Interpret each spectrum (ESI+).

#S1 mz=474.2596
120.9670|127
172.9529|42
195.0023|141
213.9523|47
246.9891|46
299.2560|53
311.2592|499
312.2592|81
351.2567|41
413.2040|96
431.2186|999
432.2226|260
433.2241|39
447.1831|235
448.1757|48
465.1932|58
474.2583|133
Ion formula C21H42NNaO7P+; adduct and structure open. RT 365 s.

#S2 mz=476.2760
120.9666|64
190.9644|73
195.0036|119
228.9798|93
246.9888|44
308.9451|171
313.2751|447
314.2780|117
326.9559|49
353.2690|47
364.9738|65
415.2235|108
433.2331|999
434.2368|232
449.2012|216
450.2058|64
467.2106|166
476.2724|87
Tentatively the lipid LPE 16:0 (C21H44NO7P, [M+Na]+). RT 388 s.
Annotated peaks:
- 195.0036 C3H9NaO6P+
- 415.2235 C19H37NaO6P+
- 433.2331 C19H39NaO7P+
- 476.2724 precursor

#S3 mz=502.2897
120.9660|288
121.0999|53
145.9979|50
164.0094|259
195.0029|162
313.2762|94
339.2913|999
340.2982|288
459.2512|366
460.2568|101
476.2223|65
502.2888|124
Tentative composition C23H46NNaO7P+. This ion alone may not settle the call. RT 393 s.

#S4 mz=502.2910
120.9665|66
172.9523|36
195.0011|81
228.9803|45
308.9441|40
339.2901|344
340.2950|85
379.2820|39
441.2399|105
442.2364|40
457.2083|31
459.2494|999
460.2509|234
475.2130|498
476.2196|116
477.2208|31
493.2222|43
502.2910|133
C23H46NNaO7P+; most likely C23H46NO7P as [M+Na]+. No structure assigned. A better scan would help confirm this. RT 399 s.
Annotated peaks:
- 339.2901 C21H39O3+
- 459.2494 C21H41NaO7P+
- 502.2910 precursor

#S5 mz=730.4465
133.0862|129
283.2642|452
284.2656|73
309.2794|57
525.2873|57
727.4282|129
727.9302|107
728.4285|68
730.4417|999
Candidate ion formulas, none certain: C48H60NO5+ (65% of fragment height). RT 445 s.

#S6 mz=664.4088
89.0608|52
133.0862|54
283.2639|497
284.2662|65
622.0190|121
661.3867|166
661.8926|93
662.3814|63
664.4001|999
Candidate ion formulas, none certain: C33H62NO10S+ (49% of fragment height). RT 447 s.

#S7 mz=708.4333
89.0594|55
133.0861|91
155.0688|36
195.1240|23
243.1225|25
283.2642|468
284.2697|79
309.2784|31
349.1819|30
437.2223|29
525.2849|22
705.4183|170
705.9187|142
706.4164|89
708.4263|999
Fragments with one fitting formula: 89.0594 C4H9O2+. RT 449 s.

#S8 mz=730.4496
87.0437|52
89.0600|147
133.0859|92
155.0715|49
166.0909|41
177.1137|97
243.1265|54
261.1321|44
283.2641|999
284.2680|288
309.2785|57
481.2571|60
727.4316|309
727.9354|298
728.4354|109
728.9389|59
Fragments with one fitting formula: 89.0600 C4H9O2+, 87.0437 C4H7O2+. RT 450 s.

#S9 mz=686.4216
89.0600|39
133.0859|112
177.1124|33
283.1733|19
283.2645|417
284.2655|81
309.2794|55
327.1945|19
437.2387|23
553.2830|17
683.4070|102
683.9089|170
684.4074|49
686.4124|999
Fragments with one fitting formula: 89.0600 C4H9O2+. RT 452 s.

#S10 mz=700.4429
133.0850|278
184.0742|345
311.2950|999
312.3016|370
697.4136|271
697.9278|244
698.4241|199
Not annotated. RT 474 s.

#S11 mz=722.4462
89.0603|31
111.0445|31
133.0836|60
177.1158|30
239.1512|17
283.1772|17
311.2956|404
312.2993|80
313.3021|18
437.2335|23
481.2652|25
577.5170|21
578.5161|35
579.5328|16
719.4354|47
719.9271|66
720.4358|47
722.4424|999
Fragments with one fitting formula: 111.0445 C6H7O2+, 89.0603 C4H9O2+. RT 481 s.

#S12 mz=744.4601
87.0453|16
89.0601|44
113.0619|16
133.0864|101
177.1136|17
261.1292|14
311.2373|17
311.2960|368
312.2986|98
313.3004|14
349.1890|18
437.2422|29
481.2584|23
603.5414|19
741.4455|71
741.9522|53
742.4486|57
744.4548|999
Fragments with one fitting formula: 89.0601 C4H9O2+. RT 482 s.

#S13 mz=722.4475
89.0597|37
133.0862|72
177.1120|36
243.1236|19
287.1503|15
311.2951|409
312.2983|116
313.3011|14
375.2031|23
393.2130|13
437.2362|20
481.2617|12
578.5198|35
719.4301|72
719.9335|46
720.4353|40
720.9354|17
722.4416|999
Fragments with one fitting formula: 89.0597 C4H9O2+. RT 484 s.

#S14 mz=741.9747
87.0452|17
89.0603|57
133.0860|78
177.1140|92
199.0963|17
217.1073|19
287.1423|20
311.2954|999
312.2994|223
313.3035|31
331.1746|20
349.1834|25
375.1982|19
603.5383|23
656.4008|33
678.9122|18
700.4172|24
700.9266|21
Fragments with one fitting formula: 89.0603 C4H9O2+. RT 491 s.

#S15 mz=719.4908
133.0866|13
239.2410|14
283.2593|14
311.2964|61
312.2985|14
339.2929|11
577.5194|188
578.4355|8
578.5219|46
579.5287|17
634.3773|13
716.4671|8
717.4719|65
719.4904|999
Tentative composition C36H72NaO12+. This ion alone may not settle the call. RT 498 s.

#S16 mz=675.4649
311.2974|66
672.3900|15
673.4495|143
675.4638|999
Tentative composition C34H68NaO11+. This ion alone may not settle the call. RT 500 s.

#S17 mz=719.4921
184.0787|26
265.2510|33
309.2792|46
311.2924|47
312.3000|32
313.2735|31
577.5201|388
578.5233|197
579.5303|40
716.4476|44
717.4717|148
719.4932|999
Tentative composition C36H72NaO12+. This ion alone may not settle the call. RT 501 s.

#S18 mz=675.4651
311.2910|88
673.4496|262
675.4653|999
Tentative composition C34H68NaO11+. This ion alone may not settle the call. RT 502 s.

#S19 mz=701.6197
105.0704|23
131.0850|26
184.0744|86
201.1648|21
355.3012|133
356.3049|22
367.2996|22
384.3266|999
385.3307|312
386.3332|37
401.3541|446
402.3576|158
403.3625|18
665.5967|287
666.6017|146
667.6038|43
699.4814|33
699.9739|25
Tentative composition C44H81N2O4+. Class: Fatty Acyls. RT 545 s.
Annotated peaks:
- 384.3266 C26H42NO+
- 401.3541 C26H45N2O+
- 665.5967 C44H77N2O2+
Candidates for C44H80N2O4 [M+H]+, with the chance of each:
- CCCCCCC(O)CCCCCCCCCCC(=O)NCc1cccc(CNC(=O)CCCCCCCCCCC(O)CCCCCC)c1, p=28%
- CCCCCCC(O)CCCCCCCCCCC(=O)NCc1ccc(CNC(=O)CCCCCCCCCCC(O)CCCCCC)cc1, p=17%
- CCCCCCCC(O)CCCCCCCCCC(=O)NCc1cccc(CNC(=O)CCCCCCCCCC(O)CCCCCCC)c1, p=3%
- none of these, p=52%

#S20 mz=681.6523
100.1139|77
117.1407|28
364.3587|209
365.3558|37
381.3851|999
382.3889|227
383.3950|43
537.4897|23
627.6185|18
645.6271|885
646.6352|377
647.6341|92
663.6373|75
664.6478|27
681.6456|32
Tentatively CCCCCCC(O)CCCCCCCCCCC(=O)NCCCCCCNC(=O)CCCCCCCCCCC(O)CCCCCC or a related isomer (C42H84N2O4, [M+H]+). Class: Fatty Acyls. RT 547 s.
Annotated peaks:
- 364.3587 C24H46NO+
- 381.3851 C24H49N2O+
- 645.6271 C42H81N2O2+
- 663.6373 C42H83N2O3+
- 681.6456 precursor
Candidates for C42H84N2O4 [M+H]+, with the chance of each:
- CCCCCCC(O)CCCCCCCCCCC(=O)NCCCCCCNC(=O)CCCCCCCCCCC(O)CCCCCC, p=51%
- CCCCCCCCC(O)CCCCCCCCC(=O)NCCCCCCNC(=O)CCCCCCCCC(O)CCCCCCCC, p=4%
- none of these, p=45%

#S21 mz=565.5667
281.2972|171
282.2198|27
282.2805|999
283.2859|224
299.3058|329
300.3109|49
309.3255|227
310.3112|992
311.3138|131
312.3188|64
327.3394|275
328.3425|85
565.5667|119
Tentative composition C36H73N2O2+. This spectrum alone may not be enough to confirm it. RT 563 s.

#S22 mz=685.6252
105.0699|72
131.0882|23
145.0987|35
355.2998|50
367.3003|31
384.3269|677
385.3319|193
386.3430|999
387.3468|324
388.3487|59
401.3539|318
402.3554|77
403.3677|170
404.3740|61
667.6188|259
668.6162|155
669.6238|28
Tentative composition C44H81N2O3+. RT 632 s.
Annotated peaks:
- 105.0699 C8H9+
- 355.2998 C25H39O+
- 384.3269 C26H42NO+
- 386.3430 C26H44NO+
- 401.3539 C26H45N2O+
- 403.3677 C26H47N2O+
Candidates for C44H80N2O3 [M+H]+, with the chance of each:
- CCCCCCCCCCCCCCCCCC(=O)NCc1cccc(CNC(=O)CCCCCCCCCCC(O)CCCCCC)c1, p=26%
- none of these, p=74%

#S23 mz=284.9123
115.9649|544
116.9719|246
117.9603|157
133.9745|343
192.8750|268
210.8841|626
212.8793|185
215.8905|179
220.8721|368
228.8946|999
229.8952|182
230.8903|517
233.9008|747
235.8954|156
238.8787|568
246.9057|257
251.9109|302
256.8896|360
Reads as inorganic or metal-containing ion. RT 633 s.

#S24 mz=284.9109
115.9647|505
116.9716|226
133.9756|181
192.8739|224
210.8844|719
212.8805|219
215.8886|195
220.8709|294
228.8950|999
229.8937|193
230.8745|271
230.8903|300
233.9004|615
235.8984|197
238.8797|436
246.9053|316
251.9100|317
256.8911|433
Reads as inorganic or metal-containing ion. RT 638 s.

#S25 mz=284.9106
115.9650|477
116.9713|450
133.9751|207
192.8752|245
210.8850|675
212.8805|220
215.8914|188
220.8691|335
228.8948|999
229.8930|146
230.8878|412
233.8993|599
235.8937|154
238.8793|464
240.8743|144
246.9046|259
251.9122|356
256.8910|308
Reads as inorganic or metal-containing ion. RT 670 s.

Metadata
Source: Leptospira
Mass spectrometer: maXis
Method: C18 LC-MS/MS positive mode, maXis
Strain: Paris
Medium: minimal medium
Data set: Leptospira-media-test
Keywords: Leptospira media
